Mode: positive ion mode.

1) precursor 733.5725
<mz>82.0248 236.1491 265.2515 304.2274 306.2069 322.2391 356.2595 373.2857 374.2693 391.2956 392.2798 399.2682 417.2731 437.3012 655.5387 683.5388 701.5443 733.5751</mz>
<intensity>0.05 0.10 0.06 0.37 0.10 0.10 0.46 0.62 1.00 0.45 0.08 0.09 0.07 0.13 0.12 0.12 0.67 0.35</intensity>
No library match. Ranked ion formulas (unconfirmed): C43H77N2O7+, score 0.27. Precursor loses CH4O to 701.5443. Retention 10.5 min.

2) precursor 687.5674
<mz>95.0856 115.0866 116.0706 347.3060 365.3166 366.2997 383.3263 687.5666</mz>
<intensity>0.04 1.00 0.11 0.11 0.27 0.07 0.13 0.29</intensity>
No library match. Ranked ion formulas (unconfirmed): C42H75N2O5+, score 0.45. Low-mass fragments fit 116.0706 C5H10NO2+, 115.0866 C5H11N2O+. Retention 10.0 min.

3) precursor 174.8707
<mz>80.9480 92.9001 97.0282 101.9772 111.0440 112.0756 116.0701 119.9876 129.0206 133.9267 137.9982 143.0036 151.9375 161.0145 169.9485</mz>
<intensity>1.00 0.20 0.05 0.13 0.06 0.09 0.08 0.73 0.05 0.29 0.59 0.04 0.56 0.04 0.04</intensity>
Likely inorganic or metal-containing ion. Estimated probability 0.80. Retention 0.4 min.

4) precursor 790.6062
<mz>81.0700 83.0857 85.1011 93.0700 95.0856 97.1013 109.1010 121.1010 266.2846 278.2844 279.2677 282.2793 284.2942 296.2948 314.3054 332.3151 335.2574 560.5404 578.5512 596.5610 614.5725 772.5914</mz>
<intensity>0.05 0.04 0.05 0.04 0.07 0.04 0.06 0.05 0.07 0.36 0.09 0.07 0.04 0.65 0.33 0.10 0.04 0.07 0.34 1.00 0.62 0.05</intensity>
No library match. Formula: undetermined. Precursor loses C6H8O6 to 614.5725. Low-mass fragments fit 109.1010 C8H13+, 95.0856 C7H11+, 81.0700 C6H9+. Retention 9.4 min.

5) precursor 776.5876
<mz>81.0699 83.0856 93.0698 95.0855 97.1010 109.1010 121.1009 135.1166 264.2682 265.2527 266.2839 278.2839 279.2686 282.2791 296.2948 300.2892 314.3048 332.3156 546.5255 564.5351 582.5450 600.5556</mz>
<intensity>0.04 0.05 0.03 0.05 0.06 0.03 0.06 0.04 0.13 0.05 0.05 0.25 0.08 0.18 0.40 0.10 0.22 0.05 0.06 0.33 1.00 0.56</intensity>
C42H82NO11+; most likely C42H81NO11 as [M+H]+. No structure assigned. Estimated probability 0.90. Retention 9.1 min.
Peak formulas, by exact mass: m/z 81.0699 C6H9+; m/z 83.0856 C6H11+; m/z 95.0855 C7H11+; m/z 97.1010 C7H13+; m/z 121.1009 C9H13+; m/z 264.2682 C18H34N+; m/z 265.2527 C18H33O+; m/z 266.2839 C18H36N+; m/z 278.2839 C19H36N+; m/z 279.2686 C19H35O+; m/z 282.2791 C18H36NO+; m/z 296.2948 C19H38NO+; m/z 300.2892 C18H38NO2+; m/z 314.3048 C19H40NO2+; m/z 332.3156 C19H42NO3+; m/z 546.5255 C36H68NO2+; m/z 564.5351 C36H70NO3+; m/z 582.5450 C36H72NO4+; m/z 600.5556 C36H74NO5+

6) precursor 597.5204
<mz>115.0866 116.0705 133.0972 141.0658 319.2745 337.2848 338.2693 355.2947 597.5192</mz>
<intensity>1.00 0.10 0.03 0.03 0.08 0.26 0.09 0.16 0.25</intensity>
C35H69N2O5+; most likely C35H68N2O5 as [M+H]+. No structure assigned. Estimated probability 0.98. Retention 9.0 min.
Possible structures for C35H68N2O5 [M+H]+ (probability): 7% CCCCCCCCCCCCC(CC(=O)NC(CCCN)C(=O)O)OC(=O)CCCCCCCCCCCC(C)C (in silico); 5% CC(C)CCCCCCCCCCCC(=O)OC(CCCCCCCCCC(C)C)CC(=O)NC(CCCN)C(=O)O (in silico); 88% something else
Peak formulas, by exact mass: m/z 115.0866 C5H11N2O+; m/z 116.0705 C5H10NO2+; m/z 319.2745 C20H35N2O+; m/z 337.2848 C20H37N2O2+; m/z 338.2693 C20H36NO3+; m/z 355.2947 C20H39N2O3+; m/z 597.5192 C35H69N2O5+ precursor

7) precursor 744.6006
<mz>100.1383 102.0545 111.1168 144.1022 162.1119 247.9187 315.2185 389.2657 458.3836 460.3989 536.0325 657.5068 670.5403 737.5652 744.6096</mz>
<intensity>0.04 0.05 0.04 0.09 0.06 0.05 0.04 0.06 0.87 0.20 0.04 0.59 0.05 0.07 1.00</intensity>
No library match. Ranked ion formulas (unconfirmed): C41H83N3O6P+, score 0.13. Low-mass fragments fit 144.1022 C7H14NO2+, 102.0545 C4H8NO2+. Retention 12.9 min.

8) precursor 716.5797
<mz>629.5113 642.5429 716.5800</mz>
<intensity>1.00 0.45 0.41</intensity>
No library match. Ranked ion formulas (unconfirmed): C44H78NO6+, score 0.16. Retention 12.9 min.

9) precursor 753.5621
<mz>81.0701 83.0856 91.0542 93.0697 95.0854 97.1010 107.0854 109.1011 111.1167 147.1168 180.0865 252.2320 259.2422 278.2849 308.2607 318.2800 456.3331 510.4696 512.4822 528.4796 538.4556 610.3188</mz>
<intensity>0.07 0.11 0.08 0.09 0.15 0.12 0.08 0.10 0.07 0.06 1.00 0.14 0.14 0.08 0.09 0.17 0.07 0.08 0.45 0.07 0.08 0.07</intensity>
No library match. Ranked ion formulas (unconfirmed): C42H77N2O9+, score 0.33. Low-mass fragments fit 147.1168 C11H15+, 111.1167 C8H15+, 109.1011 C8H13+, 107.0854 C8H11+, 97.1010 C7H13+, 95.0854 C7H11+, 93.0697 C7H9+, 91.0542 C7H7+, 83.0856 C6H11+, 81.0701 C6H9+. Retention 9.6 min.

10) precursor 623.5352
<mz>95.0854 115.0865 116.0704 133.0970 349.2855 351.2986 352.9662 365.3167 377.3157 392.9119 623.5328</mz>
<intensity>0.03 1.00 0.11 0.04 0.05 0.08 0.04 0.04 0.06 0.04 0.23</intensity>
Best ion formula, uncertain: C37H71N2O5+. Estimated probability 0.51. Retention 9.6 min.
Peak formulas, by exact mass: m/z 115.0865 C5H11N2O+; m/z 116.0704 C5H10NO2+; m/z 133.0970 C5H13N2O2+; m/z 349.2855 C21H37N2O2+; m/z 351.2986 C21H39N2O2+; m/z 377.3157 C23H41N2O2+; m/z 623.5328 C37H71N2O5+ precursor

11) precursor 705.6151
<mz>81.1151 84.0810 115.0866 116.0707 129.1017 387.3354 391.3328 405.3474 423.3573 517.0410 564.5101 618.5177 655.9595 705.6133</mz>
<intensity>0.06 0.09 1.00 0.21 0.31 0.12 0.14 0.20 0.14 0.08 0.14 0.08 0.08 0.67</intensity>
C43H81N2O5+; most likely C43H80N2O5 as [M+H]+. No structure assigned. This scan alone may not settle the call. Estimated probability 0.90. Retention 13.7 min.
Possible structures for C43H80N2O5 [M+H]+ (probability): 17% CCCCCCCCC=CCCCCCCCC(=O)OC(CCCCCCCC=CCCCCCCCC)CC(=O)NC(CCCN)C(=O)O (in silico); 5% CCCCCCCCC=CCCCCCCCC(=O)OC(C=CCCCCCCCC)CCCCCCCCC(=O)NC(CCCN)C(=O)O; 78% something else
Peak formulas, by exact mass: m/z 84.0810 C5H10N+; m/z 115.0866 C5H11N2O+; m/z 116.0707 C5H10NO2+; m/z 129.1017 C6H13N2O+; m/z 387.3354 C25H43N2O+; m/z 391.3328 C24H43N2O2+; m/z 405.3474 C25H45N2O2+; m/z 423.3573 C25H47N2O3+; m/z 705.6133 C43H81N2O5+ precursor

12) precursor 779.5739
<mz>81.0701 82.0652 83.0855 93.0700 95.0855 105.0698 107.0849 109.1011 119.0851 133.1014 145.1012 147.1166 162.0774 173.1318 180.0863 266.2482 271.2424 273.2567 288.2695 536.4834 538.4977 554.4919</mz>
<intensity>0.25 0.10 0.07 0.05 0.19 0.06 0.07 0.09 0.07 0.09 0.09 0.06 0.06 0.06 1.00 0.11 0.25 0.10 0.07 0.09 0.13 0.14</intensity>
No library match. Formula: undetermined. Low-mass fragments fit 173.1318 C13H17+, 147.1166 C11H15+, 145.1012 C11H13+, 133.1014 C10H13+, 119.0851 C9H11+, 109.1011 C8H13+, 107.0849 C8H11+, 105.0698 C8H9+, 95.0855 C7H11+, 93.0700 C7H9+, 83.0855 C6H11+, 82.0652 C5H8N+, 81.0701 C6H9+. Retention 9.9 min.

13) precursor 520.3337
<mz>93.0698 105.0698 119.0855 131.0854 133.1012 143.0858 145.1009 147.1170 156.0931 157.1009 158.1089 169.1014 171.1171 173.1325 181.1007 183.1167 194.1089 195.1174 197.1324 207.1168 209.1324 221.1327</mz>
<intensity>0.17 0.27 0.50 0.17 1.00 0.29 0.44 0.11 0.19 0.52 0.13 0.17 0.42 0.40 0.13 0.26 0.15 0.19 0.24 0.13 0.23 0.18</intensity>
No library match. Formula: undetermined. Low-mass fragments fit 173.1325 C13H17+, 171.1171 C13H15+, 169.1014 C13H13+, 157.1009 C12H13+, 147.1170 C11H15+, 145.1009 C11H13+, 143.0858 C11H11+, 133.1012 C10H13+, 131.0854 C10H11+, 119.0855 C9H11+, 105.0698 C8H9+, 93.0698 C7H9+. Retention 9.6 min.

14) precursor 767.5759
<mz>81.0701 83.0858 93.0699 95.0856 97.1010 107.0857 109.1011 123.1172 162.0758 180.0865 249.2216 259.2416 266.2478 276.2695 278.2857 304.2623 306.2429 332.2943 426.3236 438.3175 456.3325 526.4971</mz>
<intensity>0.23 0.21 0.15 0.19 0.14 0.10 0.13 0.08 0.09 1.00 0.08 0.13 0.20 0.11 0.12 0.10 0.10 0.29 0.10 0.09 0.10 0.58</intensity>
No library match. Formula: undetermined. Low-mass fragments fit 123.1172 C9H15+, 109.1011 C8H13+, 107.0857 C8H11+, 97.1010 C7H13+, 95.0856 C7H11+, 93.0699 C7H9+, 83.0858 C6H11+, 81.0701 C6H9+. Retention 10.0 min.

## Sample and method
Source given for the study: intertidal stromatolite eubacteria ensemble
Instrument: Q Exactive
Preparation in this study: Dried or wet substrate cores extracted with 100% methanol; reverse-phase C18 LC-MS/MS on Q Exactive, positive ESI.
Material: stromatolite substrate core
Setting: Middle of pool
Extract: methanol (100%)
Core depth: bottom
Time: day 1
Method: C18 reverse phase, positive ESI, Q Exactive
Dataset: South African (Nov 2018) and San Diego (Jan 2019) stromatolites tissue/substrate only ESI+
